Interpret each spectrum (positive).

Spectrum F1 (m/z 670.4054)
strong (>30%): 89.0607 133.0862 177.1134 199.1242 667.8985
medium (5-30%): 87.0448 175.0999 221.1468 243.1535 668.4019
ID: Tentative composition C31H60NO14+. This scan alone may not settle the call. Elutes at 221 s.

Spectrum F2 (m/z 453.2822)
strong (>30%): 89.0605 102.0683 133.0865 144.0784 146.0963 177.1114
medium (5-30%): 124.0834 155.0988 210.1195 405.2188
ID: Fragments with one fitting formula: 89.0605 C4H9O2+. Formula: undetermined. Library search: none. Elutes at 221 s.

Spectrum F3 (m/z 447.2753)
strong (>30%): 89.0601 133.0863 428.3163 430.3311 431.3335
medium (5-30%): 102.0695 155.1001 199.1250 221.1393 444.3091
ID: Tentative composition C26H39O6+. This scan alone may not settle the call. Some main peaks are unassigned, so the spectrum may be mixed. Elutes at 222 s.

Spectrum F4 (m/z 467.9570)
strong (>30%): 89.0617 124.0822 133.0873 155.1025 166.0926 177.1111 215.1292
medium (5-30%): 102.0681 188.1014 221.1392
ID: Fragments with one fitting formula: 133.0873 C6H13O3+. Formula: undetermined. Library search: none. Elutes at 223 s.

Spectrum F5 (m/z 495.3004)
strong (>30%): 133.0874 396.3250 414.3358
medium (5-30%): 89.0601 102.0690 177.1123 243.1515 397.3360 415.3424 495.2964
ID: Fragments with one fitting formula: 133.0874 C6H13O3+, 89.0601 C4H9O2+. Formula: undetermined. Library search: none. Elutes at 225 s.

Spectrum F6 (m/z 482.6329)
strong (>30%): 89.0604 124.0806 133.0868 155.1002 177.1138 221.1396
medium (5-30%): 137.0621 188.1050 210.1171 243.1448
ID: Fragments with one fitting formula: 133.0868 C6H13O3+, 89.0604 C4H9O2+. Formula: undetermined. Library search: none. Elutes at 225 s.

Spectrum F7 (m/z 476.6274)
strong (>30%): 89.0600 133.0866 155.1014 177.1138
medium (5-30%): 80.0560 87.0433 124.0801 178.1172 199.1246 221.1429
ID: Fragments with one fitting formula: 89.0600 C4H9O2+. Formula: undetermined. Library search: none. Elutes at 225 s.

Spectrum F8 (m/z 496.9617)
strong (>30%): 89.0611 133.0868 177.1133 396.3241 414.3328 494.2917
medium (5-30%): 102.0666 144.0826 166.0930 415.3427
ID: Fragments with one fitting formula: 133.0868 C6H13O3+, 102.0666 C3H8N3O+, 89.0611 C4H9O2+. Formula: undetermined. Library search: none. Elutes at 225 s.

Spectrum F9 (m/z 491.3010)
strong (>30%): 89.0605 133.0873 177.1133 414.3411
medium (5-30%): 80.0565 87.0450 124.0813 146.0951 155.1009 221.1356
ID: Tentative composition C28H43O7+. Another ion of the same compound would help confirm this. Elutes at 226 s.
Annotated peaks: m/z 87.0450 C4H7O2+

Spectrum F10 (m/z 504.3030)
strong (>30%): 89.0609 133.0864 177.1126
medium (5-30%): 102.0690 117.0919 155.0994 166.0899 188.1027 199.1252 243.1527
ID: Tentative composition C21H46NO12+. This scan alone may not settle the call. Elutes at 226 s.
Annotated peaks: m/z 89.0609 C4H9O2+ | m/z 117.0919 C6H13O2+ | m/z 133.0864 C6H13O3+ | m/z 177.1126 C8H17O4+

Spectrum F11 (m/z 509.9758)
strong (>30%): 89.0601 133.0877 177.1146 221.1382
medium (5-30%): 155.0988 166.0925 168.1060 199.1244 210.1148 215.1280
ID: Fragments with one fitting formula: 89.0601 C4H9O2+. Formula: undetermined. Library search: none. Elutes at 226 s.

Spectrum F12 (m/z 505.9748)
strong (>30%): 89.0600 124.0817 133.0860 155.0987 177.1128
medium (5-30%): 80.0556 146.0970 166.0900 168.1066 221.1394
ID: Fragments with one fitting formula: 146.0970 C10H12N+, 89.0600 C4H9O2+. Formula: undetermined. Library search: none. Elutes at 227 s.

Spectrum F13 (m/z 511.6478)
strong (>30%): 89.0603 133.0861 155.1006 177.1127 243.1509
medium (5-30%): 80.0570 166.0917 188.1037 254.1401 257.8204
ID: Fragments with one fitting formula: 89.0603 C4H9O2+. Formula: undetermined. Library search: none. Elutes at 227 s.

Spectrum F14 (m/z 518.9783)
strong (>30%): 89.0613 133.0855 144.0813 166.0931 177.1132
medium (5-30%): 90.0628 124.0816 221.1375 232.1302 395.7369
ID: Fragments with one fitting formula: 144.0813 C10H10N+. Formula: undetermined. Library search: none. Elutes at 227 s.

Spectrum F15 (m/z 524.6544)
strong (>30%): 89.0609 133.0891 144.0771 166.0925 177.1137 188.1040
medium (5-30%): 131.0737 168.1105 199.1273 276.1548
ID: Fragments with one fitting formula: 144.0771 C5H10N3O2+, 89.0609 C4H9O2+. Formula: undetermined. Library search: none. Elutes at 227 s.

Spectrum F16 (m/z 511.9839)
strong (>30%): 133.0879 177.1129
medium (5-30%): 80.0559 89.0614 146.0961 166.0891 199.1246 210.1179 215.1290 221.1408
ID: Formula: undetermined. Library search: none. Elutes at 228 s.

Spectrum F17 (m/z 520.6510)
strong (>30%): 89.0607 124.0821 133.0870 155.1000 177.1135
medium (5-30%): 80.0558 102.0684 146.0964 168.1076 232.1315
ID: Fragments with one fitting formula: 133.0870 C6H13O3+, 89.0607 C4H9O2+. Formula: undetermined. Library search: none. Elutes at 229 s.

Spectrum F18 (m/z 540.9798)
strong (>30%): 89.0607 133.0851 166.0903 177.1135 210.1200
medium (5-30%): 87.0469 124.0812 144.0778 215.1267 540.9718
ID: Fragments with one fitting formula: 89.0607 C4H9O2+. Formula: undetermined. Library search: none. Elutes at 229 s.

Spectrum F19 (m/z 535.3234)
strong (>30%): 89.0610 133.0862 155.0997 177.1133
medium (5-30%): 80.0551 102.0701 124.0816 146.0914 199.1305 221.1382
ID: Fragments with one fitting formula: 89.0610 C4H9O2+. Formula: undetermined. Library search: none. Elutes at 230 s.

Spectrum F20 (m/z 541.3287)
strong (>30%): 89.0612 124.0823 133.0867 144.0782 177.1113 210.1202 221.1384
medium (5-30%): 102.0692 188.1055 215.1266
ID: Formula: undetermined. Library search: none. Elutes at 230 s.

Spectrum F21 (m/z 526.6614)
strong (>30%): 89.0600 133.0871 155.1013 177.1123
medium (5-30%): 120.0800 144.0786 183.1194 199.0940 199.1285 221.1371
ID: Fragments with one fitting formula: 133.0871 C6H13O3+, 89.0600 C4H9O2+. Formula: undetermined. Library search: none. Elutes at 230 s.

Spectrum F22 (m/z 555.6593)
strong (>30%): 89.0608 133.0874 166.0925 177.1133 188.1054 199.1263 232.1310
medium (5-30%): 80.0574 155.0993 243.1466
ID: Fragments with one fitting formula: 133.0874 C6H13O3+, 89.0608 C4H9O2+. Formula: undetermined. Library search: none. Elutes at 231 s.

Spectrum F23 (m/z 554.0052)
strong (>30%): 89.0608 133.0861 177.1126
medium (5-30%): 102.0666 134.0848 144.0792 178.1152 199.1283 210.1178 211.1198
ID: Fragments with one fitting formula: 102.0666 C3H8N3O+, 89.0608 C4H9O2+. Formula: undetermined. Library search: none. Elutes at 231 s.

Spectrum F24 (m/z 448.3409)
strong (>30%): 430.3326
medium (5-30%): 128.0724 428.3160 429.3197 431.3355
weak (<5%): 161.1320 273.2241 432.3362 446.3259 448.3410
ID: Tentative composition C27H46NO4+. This scan alone may not settle the call. Elutes at 231 s.
Annotated peaks: m/z 128.0724 C6H10NO2+ | m/z 430.3326 C27H44NO3+ (H2O lost) | m/z 448.3410 C27H46NO4+ (precursor)

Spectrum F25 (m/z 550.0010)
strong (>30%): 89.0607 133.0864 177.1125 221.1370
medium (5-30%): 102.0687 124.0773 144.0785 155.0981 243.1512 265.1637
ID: Fragments with one fitting formula: 124.0773 C7H10NO+, 89.0607 C4H9O2+. Formula: undetermined. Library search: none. Elutes at 231 s.

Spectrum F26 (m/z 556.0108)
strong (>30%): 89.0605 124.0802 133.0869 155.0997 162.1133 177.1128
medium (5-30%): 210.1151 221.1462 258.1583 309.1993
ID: Fragments with one fitting formula: 133.0869 C6H13O3+, 89.0605 C4H9O2+. Formula: undetermined. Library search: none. Elutes at 231 s.

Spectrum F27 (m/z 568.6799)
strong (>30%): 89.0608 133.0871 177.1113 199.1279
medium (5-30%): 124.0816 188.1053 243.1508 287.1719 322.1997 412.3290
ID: Fragments with one fitting formula: 133.0871 C6H13O3+, 89.0608 C4H9O2+. Formula: undetermined. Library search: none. Elutes at 232 s.

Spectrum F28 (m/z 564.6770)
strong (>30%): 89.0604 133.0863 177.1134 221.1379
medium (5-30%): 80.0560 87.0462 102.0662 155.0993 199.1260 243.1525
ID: Fragments with one fitting formula: 102.0662 C3H8N3O+, 89.0604 C4H9O2+. Formula: undetermined. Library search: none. Elutes at 232 s.

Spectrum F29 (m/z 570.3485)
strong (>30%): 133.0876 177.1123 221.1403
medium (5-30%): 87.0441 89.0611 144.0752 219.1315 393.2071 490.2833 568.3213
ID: Fragments with one fitting formula: 133.0876 C6H13O3+, 89.0611 C4H9O2+, 87.0441 C4H7O2+. Formula: undetermined. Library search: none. Elutes at 232 s.

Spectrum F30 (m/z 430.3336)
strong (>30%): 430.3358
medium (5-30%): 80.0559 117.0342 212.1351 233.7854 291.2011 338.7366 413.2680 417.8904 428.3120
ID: Tentative composition C27H44NO3+. This scan alone may not settle the call. Elutes at 232 s.

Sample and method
Organism: Homo sapiens
Instrument: maXis impact HD
Preparation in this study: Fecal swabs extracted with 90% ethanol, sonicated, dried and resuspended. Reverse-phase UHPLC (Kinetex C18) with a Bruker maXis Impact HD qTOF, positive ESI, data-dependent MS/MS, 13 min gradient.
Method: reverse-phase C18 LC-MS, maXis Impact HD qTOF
Extract: 90% ethanol-water
Material: stool (fecal swab)
Project: American Gut Phase 1 - Metabolomics
MassIVE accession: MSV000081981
